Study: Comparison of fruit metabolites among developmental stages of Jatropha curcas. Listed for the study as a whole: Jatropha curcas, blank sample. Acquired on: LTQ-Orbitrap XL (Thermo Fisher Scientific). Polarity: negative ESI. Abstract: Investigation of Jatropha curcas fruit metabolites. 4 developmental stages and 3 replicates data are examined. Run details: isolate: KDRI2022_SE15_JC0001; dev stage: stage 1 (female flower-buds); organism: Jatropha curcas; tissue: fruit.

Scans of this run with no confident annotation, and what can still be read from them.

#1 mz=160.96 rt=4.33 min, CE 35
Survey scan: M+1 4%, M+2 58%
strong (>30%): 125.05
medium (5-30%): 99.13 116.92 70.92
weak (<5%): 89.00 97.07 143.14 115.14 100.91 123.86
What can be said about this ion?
Tentative composition C6H3Cl2O-. This scan alone may not settle the call.

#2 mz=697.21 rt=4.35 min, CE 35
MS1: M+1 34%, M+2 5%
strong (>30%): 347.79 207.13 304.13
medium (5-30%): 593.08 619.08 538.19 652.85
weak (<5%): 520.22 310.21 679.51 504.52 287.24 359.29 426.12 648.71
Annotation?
Tentative composition C32H37N6O8S2-. This ion alone may not settle the call.

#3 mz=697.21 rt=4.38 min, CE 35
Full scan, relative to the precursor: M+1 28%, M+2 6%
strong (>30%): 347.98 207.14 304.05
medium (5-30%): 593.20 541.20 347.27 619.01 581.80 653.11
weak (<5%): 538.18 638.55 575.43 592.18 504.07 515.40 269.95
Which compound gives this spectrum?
[2M-H]- of C16H19N3O4S; a weak lead is Ampicillin, CC1(C)SC2C(NC(=O)C(N)c3ccccc3)C(=O)N2C1C(=O)O or something close to it. This ion alone may not settle the call. (p = 0.53)

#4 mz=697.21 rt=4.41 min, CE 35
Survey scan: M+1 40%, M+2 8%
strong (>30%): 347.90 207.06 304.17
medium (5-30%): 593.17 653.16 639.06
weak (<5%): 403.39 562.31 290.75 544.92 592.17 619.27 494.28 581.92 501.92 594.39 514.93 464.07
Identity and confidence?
Tentative composition C32H37N6O8S2-. This ion alone may not settle the call.

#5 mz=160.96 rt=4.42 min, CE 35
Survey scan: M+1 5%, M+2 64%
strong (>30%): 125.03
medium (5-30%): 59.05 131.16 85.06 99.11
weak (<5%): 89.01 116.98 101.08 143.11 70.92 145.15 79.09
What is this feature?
Tentative composition C6H3Cl2O-. This scan alone may not settle the call.

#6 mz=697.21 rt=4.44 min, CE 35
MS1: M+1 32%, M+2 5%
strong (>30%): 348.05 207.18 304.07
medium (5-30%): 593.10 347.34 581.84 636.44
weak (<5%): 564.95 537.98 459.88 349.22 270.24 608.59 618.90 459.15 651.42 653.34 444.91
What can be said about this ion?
[2M-H]- of C16H19N3O4S; a weak lead is Ampicillin, CC1(C)SC2C(NC(=O)C(N)c3ccccc3)C(=O)N2C1C(=O)O or something close to it. This ion alone may not settle the call. (p = 0.66)

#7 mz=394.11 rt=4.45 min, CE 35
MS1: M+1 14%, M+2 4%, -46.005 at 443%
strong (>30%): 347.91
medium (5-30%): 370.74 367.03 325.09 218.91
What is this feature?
Tentative composition C17H20N3O6S-. This ion alone may not settle the call.

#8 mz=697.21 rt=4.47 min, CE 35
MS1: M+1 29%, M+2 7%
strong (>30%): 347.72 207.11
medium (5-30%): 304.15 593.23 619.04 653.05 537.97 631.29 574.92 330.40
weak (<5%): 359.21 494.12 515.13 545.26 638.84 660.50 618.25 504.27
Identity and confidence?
Tentative composition C32H37N6O8S2-. This ion alone may not settle the call.

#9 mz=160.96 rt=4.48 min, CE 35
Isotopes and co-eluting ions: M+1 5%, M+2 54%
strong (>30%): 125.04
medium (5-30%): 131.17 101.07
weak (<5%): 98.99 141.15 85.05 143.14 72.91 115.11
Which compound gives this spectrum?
Tentative composition C6H3Cl2O-. This scan alone may not settle the call.

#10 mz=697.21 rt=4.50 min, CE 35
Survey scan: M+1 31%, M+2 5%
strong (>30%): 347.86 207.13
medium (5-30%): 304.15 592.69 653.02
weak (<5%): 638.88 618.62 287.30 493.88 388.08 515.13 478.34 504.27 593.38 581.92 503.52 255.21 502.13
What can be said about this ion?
Tentative composition C32H37N6O8S2-. This ion alone may not settle the call.

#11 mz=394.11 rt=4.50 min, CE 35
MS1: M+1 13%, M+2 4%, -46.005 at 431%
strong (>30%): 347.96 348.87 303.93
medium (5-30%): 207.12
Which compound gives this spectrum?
Tentative composition C17H20N3O6S-. This ion alone may not settle the call.

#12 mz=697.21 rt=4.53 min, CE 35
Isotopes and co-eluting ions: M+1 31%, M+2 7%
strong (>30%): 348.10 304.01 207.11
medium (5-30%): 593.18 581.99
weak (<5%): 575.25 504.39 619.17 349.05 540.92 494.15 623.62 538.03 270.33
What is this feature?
[2M-H]- of C16H19N3O4S; a weak lead is Ampicillin, CC1(C)SC2C(NC(=O)C(N)c3ccccc3)C(=O)N2C1C(=O)O or something close to it. This ion alone may not settle the call. (p = 0.55)

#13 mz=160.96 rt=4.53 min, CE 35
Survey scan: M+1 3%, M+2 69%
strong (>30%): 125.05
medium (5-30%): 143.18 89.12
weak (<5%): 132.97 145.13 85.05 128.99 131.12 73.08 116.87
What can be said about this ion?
Tentative composition C6H3Cl2O-. May be an in-source fragment.

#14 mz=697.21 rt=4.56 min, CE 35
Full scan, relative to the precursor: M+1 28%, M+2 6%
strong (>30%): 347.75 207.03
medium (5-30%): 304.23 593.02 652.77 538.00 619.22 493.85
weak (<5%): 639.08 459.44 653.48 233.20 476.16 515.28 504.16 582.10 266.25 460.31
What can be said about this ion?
Tentative composition C32H37N6O8S2-. This ion alone may not settle the call.

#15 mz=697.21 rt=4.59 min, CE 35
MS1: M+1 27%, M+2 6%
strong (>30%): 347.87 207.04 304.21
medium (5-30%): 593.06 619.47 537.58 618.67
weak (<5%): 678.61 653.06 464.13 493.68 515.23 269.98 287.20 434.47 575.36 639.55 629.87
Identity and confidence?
Tentative composition C32H37N6O8S2-. This ion alone may not settle the call.

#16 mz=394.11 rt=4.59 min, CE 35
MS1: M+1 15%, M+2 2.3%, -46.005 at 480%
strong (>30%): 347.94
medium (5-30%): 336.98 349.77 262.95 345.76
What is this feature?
Tentative composition C17H20N3O6S-. This ion alone may not settle the call.

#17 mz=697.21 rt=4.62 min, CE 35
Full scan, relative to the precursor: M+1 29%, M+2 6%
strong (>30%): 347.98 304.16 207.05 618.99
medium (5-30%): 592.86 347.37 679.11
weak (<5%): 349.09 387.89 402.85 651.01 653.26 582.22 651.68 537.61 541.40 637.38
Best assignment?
[2M-H]- of C16H19N3O4S; a weak lead is Ampicillin, CC1(C)SC2C(NC(=O)C(N)c3ccccc3)C(=O)N2C1C(=O)O or something close to it. This ion alone may not settle the call. (p = 0.69)

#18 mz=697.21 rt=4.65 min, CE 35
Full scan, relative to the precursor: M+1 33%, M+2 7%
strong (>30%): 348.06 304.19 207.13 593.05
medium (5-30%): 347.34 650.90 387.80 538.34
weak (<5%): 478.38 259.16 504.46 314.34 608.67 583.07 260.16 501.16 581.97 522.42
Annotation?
[2M-H]- of C16H19N3O4S; a weak lead is Ampicillin, CC1(C)SC2C(NC(=O)C(N)c3ccccc3)C(=O)N2C1C(=O)O or something close to it. This ion alone may not settle the call. (p = 0.68)

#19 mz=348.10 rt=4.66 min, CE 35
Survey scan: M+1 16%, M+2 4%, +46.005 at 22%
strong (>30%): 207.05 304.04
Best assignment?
[M-H]- of C16H19N3O4S; a weak lead is Ampicillin, CC1(C)SC2C(NC(=O)C(N)c3ccccc3)C(=O)N2C1C(=O)O or something close to it. This scan alone may not settle the call. (p = 0.56).
Candidates for C16H19N3O4S [M-H]-, with the chance of each: Ampicillin, CC1(C)SC2C(NC(=O)C(N)c3ccccc3)C(=O)N2C1C(=O)O: 0.56 | CC1(C)SC2CN(NC(=O)Cc3ccccc3)C(=O)N2C1C(=O)O: 0.06 | Penicillin T, CC1(C)SC2C(NC(=O)Cc3ccc(N)cc3)C(=O)N2C1C(=O)O: 0.06 | cephradine, CC1=C(C(=O)O)N2C(=O)C(NC(=O)C(N)C3=CCC=CC3)C2SC1: 0.04 | not listed: 0.28

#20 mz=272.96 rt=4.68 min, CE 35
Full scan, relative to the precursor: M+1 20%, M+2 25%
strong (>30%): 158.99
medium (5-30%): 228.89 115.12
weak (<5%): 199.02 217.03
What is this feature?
Likely inorganic or metal-containing ion. This scan alone may not settle the call. (p = 0.78)

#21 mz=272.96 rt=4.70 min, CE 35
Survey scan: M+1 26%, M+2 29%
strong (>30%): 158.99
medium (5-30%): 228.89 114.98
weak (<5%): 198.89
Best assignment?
Likely inorganic or metal-containing ion. This scan alone may not settle the call. (p = 0.78)

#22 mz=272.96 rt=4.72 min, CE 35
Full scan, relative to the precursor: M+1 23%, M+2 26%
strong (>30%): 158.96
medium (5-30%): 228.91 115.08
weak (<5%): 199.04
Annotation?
Likely inorganic or metal-containing ion. (p = 0.65)

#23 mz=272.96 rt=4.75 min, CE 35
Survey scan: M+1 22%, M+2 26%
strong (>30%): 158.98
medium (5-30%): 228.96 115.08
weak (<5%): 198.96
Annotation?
Likely inorganic or metal-containing ion. (p = 0.65)

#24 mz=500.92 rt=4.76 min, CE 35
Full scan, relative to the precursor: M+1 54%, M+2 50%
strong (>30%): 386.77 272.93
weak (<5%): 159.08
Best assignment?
Likely inorganic or metal-containing ion. (p = 0.80)

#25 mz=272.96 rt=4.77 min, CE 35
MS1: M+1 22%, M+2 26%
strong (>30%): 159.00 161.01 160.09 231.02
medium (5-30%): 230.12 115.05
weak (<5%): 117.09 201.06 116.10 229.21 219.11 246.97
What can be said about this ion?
Likely inorganic or metal-containing ion. This scan alone may not settle the call. (p = 0.78)
